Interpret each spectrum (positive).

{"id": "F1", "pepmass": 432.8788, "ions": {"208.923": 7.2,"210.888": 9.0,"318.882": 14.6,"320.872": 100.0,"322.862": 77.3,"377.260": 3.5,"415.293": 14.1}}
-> Reads as inorganic or metal-containing ion. This scan alone may not settle the call. Estimated probability 0.74. Retention time: 33.5 min.

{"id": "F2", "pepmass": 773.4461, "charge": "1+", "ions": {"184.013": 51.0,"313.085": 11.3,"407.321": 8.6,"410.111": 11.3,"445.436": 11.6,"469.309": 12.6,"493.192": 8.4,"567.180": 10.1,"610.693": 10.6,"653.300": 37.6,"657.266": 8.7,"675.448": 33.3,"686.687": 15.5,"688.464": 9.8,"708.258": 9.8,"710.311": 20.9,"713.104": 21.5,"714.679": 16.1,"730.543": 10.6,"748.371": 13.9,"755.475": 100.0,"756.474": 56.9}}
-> Tentative composition C41H66NaO12+. Retention time: 35.4 min.

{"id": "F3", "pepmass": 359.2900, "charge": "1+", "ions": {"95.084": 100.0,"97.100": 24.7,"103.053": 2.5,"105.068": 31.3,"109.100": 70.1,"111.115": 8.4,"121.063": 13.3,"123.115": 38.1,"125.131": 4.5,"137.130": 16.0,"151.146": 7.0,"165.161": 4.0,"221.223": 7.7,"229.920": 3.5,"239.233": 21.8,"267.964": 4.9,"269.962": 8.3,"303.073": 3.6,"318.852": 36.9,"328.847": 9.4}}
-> Tentative composition C22H40NaO2+. This ion alone may not settle the call. Retention time: 35.5 min.

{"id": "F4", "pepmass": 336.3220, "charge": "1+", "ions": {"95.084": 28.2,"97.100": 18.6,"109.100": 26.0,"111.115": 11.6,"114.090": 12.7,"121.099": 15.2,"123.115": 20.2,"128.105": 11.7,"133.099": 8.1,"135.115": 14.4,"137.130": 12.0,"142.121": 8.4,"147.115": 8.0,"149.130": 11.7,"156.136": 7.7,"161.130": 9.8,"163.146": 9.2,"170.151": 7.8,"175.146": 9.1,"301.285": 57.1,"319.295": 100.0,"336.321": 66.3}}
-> Losses from the precursor: NH3 to 319.295, H2O + NH3 to 301.285. Retention time: 32.3 min.

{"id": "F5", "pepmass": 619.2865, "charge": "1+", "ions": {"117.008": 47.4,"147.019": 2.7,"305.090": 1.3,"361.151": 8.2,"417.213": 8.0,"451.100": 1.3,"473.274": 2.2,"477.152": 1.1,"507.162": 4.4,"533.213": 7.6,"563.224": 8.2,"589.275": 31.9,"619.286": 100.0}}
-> Losses from the precursor: CH2O to 589.275, C4H8 to 563.224. Ranked ion formulas (unconfirmed): C31H43N2O11+ 0.17. Retention time: 34.3 min.

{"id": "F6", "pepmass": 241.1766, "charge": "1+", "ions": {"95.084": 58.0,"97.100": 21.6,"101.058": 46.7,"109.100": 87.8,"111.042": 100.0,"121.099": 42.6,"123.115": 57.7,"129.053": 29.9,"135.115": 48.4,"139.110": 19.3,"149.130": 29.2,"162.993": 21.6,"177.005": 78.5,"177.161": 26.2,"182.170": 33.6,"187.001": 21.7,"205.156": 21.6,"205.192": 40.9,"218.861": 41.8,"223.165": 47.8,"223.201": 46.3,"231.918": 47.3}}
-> Losses from the precursor: H2O to 223.165, 2 H2O to 205.156, CH2O2 + H2O to 177.161. Retention time: 34.2 min.

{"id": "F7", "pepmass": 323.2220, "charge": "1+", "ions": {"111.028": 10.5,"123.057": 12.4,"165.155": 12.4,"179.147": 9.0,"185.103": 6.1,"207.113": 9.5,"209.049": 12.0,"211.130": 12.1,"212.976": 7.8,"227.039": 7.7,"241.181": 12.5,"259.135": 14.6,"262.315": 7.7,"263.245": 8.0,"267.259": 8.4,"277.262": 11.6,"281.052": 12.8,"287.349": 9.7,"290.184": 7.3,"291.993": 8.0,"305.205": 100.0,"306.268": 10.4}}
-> Tentative composition C19H31O4+. Retention time: 32.4 min.

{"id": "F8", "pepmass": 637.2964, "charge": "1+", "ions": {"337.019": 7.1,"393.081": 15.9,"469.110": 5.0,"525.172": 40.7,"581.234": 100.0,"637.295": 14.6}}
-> Losses from the precursor: C4H8 to 581.234. Ranked ion formulas (unconfirmed): C27H51NaO13P+ 0.15; C31H45N2O12+ 0.12. Retention time: 32.9 min.

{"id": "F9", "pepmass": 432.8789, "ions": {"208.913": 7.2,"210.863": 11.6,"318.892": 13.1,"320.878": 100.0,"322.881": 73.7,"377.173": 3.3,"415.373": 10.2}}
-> Reads as inorganic or metal-containing ion. This scan alone may not settle the call. Estimated probability 0.77. Retention time: 34.8 min.

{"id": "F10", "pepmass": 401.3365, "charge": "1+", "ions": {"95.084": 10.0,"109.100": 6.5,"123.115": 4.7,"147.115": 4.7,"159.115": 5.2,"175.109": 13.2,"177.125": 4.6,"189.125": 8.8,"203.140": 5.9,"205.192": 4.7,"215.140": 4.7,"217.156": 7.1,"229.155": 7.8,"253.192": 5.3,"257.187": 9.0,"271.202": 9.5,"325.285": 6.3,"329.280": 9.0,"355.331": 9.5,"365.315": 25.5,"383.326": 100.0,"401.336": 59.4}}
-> Losses from the precursor: H2O to 383.326, 2 H2O to 365.315. Ranked ion formulas (unconfirmed): C22H45N2O4+ 0.79. If right, neutral C22H44N2O4, [M+H]+. Assuming C22H45N2O4+: fragments: 383.326 C22H43N2O3+, 365.315 C22H41N2O2+, 355.331 C21H43N2O2+, 329.280 C18H37N2O3+, 325.285 C19H37N2O2+, 271.202 C14H27N2O3+, 257.187 C13H25N2O3+, 229.155 C11H21N2O3+, 217.156 C10H21N2O3+, 215.140 C10H19N2O3+. Retention time: 35.3 min.

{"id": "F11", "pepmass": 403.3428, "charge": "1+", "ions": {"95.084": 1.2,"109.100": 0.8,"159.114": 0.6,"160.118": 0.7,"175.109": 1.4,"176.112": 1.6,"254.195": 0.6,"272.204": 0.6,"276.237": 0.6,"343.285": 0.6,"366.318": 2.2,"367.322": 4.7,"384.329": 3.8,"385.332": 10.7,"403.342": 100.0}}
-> Losses from the precursor: H2O to 385.332, 2 H2O to 367.322. Retention time: 31.8 min.

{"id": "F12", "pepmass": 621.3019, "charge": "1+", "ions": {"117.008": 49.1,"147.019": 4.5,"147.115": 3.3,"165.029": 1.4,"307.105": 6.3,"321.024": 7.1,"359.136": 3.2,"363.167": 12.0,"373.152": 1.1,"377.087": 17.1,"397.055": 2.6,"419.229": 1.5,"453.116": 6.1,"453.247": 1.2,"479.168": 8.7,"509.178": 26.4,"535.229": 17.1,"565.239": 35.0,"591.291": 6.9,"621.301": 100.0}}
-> Losses from the precursor: CH2O to 591.291, C4H8 to 565.239. Ranked ion formulas (unconfirmed): C31H45N2O11+ 0.12. Retention time: 35.6 min.

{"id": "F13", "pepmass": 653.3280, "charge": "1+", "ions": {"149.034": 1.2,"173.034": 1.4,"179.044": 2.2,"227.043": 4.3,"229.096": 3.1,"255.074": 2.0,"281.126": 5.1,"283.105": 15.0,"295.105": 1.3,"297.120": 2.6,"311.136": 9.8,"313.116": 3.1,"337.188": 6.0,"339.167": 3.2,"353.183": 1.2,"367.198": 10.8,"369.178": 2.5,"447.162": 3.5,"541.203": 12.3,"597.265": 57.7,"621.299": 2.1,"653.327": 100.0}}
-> Losses from the precursor: C4H8 to 597.265. Ranked ion formulas (unconfirmed): C32H49N2O12+ 0.16. Retention time: 35.5 min.

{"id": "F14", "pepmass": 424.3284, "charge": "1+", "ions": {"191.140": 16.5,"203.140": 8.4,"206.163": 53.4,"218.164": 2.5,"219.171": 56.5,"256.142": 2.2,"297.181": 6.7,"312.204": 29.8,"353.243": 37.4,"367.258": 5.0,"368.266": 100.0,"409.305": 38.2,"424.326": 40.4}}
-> Losses from the precursor: C4H8 to 368.266. Retention time: 35.3 min.

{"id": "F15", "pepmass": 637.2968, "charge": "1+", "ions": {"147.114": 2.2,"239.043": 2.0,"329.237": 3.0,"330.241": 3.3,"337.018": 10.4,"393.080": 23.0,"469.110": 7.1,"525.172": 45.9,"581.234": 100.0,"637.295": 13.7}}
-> Losses from the precursor: C4H8 to 581.234. Ranked ion formulas (unconfirmed): C31H45N2O12+ 0.13; C27H51NaO13P+ 0.12. Retention time: 31.7 min.

{"id": "F16", "pepmass": 401.3363, "charge": "1+", "ions": {"95.084": 6.0,"97.064": 28.3,"109.064": 4.6,"109.100": 4.7,"149.094": 6.0,"175.109": 4.1,"177.125": 38.4,"193.192": 4.3,"203.140": 4.5,"207.208": 8.6,"215.140": [5.1, "C10H19N2O3+"],"217.156": [4.1, "C10H21N2O3+"],"229.155": [5.8, "C11H21N2O3+"],"253.192": 4.4,"257.187": [9.9, "C13H25N2O3+"],"271.202": [10.4, "C14H27N2O3+"],"287.269": [4.9, "C16H35N2O2+"],"311.290": 5.7,"325.285": [4.5, "C19H37N2O2+"],"365.315": [19.1, "C22H41N2O2+"],"383.326": [100.0, "C22H43N2O3+"],"401.336": [89.5, "precursor"]}}
-> Tentative composition C22H45N2O4+. This scan alone may not settle the call. Estimated probability 0.72. Retention time: 31.4 min.

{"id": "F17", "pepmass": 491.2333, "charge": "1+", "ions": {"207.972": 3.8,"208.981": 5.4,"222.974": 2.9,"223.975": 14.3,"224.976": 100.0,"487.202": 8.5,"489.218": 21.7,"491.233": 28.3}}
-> Tentative composition C32H31N2O3+. This scan alone may not settle the call. Much of the strong signal is not assigned to this ion. Retention time: 31.9 min.

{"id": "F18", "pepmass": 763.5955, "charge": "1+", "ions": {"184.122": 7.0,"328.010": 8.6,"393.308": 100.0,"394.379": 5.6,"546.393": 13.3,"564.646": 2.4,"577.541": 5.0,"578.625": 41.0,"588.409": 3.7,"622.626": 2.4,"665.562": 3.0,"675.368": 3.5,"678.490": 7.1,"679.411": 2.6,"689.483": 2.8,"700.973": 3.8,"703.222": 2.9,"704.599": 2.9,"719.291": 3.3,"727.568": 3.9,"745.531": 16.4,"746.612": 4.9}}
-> Ion formula C41H84N2O8P+; adduct and structure open. This scan alone may not settle the call. Retention time: 34.2 min.

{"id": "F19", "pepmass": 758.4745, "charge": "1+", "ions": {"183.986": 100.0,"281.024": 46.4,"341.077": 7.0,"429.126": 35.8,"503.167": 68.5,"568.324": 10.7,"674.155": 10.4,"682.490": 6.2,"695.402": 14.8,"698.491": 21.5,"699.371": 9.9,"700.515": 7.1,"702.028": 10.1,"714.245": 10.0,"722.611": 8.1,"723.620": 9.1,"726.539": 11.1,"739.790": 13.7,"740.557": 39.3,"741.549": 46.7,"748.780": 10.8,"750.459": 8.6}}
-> Tentative composition C41H70NNaO8P+. Retention time: 30.9 min.

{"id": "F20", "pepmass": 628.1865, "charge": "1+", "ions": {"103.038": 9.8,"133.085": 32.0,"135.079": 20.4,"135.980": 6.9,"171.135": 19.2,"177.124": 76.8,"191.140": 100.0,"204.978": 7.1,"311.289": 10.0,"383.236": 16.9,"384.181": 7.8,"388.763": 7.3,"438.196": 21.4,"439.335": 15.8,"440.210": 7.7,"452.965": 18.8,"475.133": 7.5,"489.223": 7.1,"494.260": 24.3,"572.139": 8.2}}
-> Tentative composition C27H34NO16+. This scan alone may not settle the call. Retention time: 31.1 min.

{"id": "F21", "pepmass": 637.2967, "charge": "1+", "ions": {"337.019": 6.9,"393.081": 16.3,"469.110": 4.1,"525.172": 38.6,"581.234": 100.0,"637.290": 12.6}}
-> Losses from the precursor: C4H8 to 581.234. Ranked ion formulas (unconfirmed): C31H45N2O12+ 0.15; C34H46NaO10+ 0.09. Retention time: 33.9 min.

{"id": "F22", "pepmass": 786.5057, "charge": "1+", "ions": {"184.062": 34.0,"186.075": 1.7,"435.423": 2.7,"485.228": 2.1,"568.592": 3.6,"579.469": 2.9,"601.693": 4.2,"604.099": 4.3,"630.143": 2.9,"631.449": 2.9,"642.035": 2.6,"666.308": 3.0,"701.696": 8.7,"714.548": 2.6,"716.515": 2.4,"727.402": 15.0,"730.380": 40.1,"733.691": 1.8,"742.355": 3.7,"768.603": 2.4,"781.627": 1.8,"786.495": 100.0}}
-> Tentative composition C45H73NO8P+. This ion alone may not settle the call. Retention time: 32.7 min.

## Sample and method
Sample origin: Homo sapiens
MS platform: LTQ Orbitrap Velos
Preparation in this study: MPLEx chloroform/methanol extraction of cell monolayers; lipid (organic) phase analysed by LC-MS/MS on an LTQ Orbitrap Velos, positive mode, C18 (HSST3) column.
This injection: time: 12 h; extract: MPLEx chloroform/methanol, organic phase (lipids); treatment: mock infection; strain: Calu-3; method: lipidomics LC-MS/MS, positive mode, C18 column, LTQ Orbitrap Velos; material: cultured lung cells, lipid extract
Study: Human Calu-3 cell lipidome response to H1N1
